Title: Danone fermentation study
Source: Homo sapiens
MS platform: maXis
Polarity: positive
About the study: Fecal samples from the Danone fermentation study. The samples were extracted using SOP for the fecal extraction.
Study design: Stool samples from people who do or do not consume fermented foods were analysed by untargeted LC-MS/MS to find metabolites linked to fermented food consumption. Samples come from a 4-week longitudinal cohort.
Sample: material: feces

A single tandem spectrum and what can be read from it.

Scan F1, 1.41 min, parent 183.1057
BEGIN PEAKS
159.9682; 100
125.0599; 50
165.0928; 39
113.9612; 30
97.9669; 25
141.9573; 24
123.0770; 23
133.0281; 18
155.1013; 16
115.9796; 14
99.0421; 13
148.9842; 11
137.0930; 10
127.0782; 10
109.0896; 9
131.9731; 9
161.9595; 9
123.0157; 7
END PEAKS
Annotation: Reads as inorganic or metal-containing ion. This scan alone may not settle the call.
